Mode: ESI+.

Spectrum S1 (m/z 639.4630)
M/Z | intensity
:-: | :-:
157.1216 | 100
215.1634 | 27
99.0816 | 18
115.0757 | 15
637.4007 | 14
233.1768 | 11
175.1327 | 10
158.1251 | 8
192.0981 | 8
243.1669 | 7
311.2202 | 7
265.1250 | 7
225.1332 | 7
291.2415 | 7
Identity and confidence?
Ion C33H67O11+, likely [M+H]+ of C33H66O11; structure open. A better scan would help confirm this. Retention time: 6.2 min.
Assigned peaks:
- 99.0816 C6H11O+
- 115.0757 C6H11O2+
- 157.1216 C9H17O2+
- 175.1327 C9H19O3+
- 215.1634 C12H23O3+
- 225.1332 C9H21O6+
- 233.1768 C12H25O4+
- 265.1250 C18H17O2+
- 311.2202 C18H31O4+

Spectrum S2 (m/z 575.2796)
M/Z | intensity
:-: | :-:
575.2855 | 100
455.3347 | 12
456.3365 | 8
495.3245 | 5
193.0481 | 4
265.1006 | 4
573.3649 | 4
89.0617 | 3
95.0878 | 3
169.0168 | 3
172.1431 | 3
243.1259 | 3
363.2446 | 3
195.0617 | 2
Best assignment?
Mass differences fit SO3 to 495.3245. By mass alone: 89.0617 C4H9O2+. Retention time: 6.4 min.

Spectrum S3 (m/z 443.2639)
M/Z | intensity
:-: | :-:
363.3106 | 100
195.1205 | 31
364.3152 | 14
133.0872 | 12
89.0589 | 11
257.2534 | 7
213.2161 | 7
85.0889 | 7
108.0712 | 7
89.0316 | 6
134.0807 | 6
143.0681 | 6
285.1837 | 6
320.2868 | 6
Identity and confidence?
[M+H]+ of C20H42O8S; a weak lead is CCCCCCCCCCCCOCCOCCOCCOCCOS(=O)(=O)O or something close to it. A better scan would help confirm this. Retention time: 6.2 min.
Ranked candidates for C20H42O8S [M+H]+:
- CCCCCCCCCCCCOCCOCCOCCOCCOS(=O)(=O)O 0.65
- not listed 0.35
Assigned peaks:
- 89.0589 C4H9O2+
- 133.0872 C6H13O3+
- 363.3106 C20H43O5+ (SO3 lost)

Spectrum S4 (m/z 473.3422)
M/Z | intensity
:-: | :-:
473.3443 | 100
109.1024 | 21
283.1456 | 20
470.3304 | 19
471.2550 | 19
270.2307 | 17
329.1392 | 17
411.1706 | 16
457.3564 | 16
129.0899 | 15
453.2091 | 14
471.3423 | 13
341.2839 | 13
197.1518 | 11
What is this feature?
Tentative composition C24H50NaO7+. Another ion of the same compound would help confirm this. Retention time: 6.4 min.

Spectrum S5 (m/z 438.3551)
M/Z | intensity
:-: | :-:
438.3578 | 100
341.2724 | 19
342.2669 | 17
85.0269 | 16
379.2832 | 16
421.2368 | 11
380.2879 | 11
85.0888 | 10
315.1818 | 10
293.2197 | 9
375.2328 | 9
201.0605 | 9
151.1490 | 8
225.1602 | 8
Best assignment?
Tentative composition C26H48NO4+. A better scan would help confirm this. Retention time: 6.3 min.
Assigned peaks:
- 85.0269 C4H5O2+
- 151.1490 C11H19+
- 342.2669 C19H36NO4+ (C7H12 lost)
- 379.2832 C23H39O4+ (C3H9N lost)
- 438.3578 C26H48NO4+ (precursor)

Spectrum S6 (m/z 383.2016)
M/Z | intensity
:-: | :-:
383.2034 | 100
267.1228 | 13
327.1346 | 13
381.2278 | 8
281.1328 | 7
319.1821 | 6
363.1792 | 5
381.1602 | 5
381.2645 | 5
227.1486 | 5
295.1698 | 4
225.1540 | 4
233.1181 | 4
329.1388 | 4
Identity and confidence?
Tentative composition C18H32NaO7+. A better scan would help confirm this. Retention time: 6.3 min.

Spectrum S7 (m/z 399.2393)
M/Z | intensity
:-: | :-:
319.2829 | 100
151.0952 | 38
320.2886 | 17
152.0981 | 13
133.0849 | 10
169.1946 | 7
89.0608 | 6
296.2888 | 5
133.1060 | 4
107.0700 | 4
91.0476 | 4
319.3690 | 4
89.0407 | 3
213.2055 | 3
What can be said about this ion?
Ion C18H39O7S+, likely [M+H]+ of C18H38O7S; structure open. Likely class: Organic sulfuric acids and derivatives. A better scan would help confirm this. Retention time: 6.2 min.
Ranked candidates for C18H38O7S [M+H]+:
- 2-[2-(2-dodecoxyethoxy)ethoxy]ethyl hydrogen sulfate, CCCCCCCCCCCCOCCOCCOCCOS(=O)(=O)O 0.40
- not listed 0.60
Assigned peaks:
- 89.0608 C4H9O2+
- 133.0849 C6H13O3+
- 133.1060 C7H17S+
- 151.0952 C6H15O4+
- 169.1946 C12H25+
- 319.2829 C18H39O4+ (SO3 lost)

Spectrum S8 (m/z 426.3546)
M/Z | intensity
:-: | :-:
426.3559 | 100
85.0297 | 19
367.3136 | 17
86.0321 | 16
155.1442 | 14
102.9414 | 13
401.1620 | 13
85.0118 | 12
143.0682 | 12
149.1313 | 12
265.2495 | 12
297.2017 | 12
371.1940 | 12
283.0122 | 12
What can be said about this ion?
Tentative composition C25H48NO4+. A better scan would help confirm this. Some main peaks are unassigned, so the spectrum may be mixed. Retention time: 6.3 min.

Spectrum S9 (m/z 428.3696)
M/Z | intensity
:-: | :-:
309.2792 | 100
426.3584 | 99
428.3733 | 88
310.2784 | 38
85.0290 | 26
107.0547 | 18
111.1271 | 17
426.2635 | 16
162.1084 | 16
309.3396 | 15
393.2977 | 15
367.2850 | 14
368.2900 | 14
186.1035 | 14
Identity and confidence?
Tentative composition C25H50NO4+. A better scan would help confirm this. Retention time: 6.2 min.

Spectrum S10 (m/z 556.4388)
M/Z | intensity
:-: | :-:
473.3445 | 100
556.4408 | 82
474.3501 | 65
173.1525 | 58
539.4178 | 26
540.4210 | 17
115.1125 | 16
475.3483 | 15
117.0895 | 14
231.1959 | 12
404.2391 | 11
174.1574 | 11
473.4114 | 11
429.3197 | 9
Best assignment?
Ion C28H62NO9+, likely [M+NH4]+ of C28H58O9; structure open. Likely class: Organooxygen compounds. A better scan would help confirm this. Retention time: 6.3 min.
Ranked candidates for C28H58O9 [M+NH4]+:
- CCCCOCC(C)OCC(C)OCC(C)OCC(C)OCC(C)OCC(C)OCC(C)OCC(C)O 0.36
- CCCCOC(C)COC(C)COC(C)COC(C)COC(C)COC(C)COC(C)COC(C)CO 0.10
- not listed 0.54
Assigned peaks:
- 115.1125 C7H15O+
- 117.0895 C6H13O2+
- 173.1525 C10H21O2+
- 231.1959 C13H27O3+
- 539.4178 C28H59O9+ (NH3 lost)
- 556.4408 C28H62NO9+ (precursor)

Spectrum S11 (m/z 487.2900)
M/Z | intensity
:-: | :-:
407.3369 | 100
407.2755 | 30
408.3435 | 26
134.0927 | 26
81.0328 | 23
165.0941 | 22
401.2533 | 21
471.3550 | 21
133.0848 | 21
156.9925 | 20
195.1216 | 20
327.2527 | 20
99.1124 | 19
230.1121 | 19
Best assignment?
[M+H]+ of C22H46O9S; a weak lead is C12-alkyl-5-ethoxy-sulfate, CCCCCCCCCCCCOCCOCCOCCOCCOCCOS(=O)(=O)O or something close to it. A better scan would help confirm this. Retention time: 6.4 min.
Ranked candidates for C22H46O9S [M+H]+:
- C12-alkyl-5-ethoxy-sulfate, CCCCCCCCCCCCOCCOCCOCCOCCOCCOS(=O)(=O)O 0.54
- not listed 0.46
Assigned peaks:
- 81.0328 C5H5O+
- 133.0848 C6H13O3+
- 165.0941 C7H17O2S+
- 327.2527 C19H35O4+ (C3H12O5S lost)
- 401.2533 C21H37O7+ (CH10O2S lost)
- 407.3369 C22H47O6+ (SO3 lost)

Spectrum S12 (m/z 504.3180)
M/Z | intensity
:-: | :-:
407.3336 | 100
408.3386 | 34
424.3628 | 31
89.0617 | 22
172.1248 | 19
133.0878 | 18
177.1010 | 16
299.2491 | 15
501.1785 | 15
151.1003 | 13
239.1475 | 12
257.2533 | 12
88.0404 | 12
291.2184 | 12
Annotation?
[M+NH4]+ of C22H46O9S; a weak lead is C12-alkyl-5-ethoxy-sulfate, CCCCCCCCCCCCOCCOCCOCCOCCOCCOS(=O)(=O)O or something close to it. A better scan would help confirm this. Retention time: 6.4 min.
Ranked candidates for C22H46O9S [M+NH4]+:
- C12-alkyl-5-ethoxy-sulfate, CCCCCCCCCCCCOCCOCCOCCOCCOCCOS(=O)(=O)O 0.53
- not listed 0.47
Assigned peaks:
- 89.0617 C4H9O2+
- 291.2184 C15H31O5+
- 407.3336 C22H47O6+ (H3NO3S lost)

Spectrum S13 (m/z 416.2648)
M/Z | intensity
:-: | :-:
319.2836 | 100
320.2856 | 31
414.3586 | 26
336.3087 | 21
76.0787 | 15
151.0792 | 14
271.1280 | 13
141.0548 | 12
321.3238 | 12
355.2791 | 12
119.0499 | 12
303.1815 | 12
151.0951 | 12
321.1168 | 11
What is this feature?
Tentative composition C18H42NO7S+. Another ion of the same compound would help confirm this. Retention time: 6.2 min.

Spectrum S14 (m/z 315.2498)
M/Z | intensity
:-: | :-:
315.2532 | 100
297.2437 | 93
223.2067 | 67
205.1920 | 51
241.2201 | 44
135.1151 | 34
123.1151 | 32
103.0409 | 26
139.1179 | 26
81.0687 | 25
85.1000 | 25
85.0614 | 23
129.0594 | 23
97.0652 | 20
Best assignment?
A weak lead: MG 15:1, C18H34O4, [M+H]+. Retention time: 6.3 min.
Assigned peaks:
- 81.0687 C6H9+
- 85.1000 C6H13+
- 97.0652 C6H9O+
- 103.0409 C4H7O3+
- 123.1151 C9H15+ (C9H20O4 lost)
- 135.1151 C10H15+ (C8H20O4 lost)
- 223.2067 C15H27O+ (C3H8O3 lost)
- 297.2437 C18H33O3+ (H2O lost)
- 315.2532 C18H35O4+ (precursor)

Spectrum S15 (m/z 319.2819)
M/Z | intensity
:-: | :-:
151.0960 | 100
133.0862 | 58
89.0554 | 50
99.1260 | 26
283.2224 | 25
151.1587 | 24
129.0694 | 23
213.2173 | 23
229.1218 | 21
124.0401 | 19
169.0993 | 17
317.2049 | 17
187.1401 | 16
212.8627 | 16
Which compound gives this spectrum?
Composition C18H39O4+; not identified further. A better scan would help confirm this. Some main peaks are unassigned, so the spectrum may be mixed. Retention time: 6.2 min.

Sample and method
Organism: Homo sapiens
Acquired on: maXis
Run details: time: Week 3; clinical group: healthy; material: skin swab, armpit; method: reverse phase C18, positive ESI, Maxis Impact II
Study: Lululemon clothes study
MassIVE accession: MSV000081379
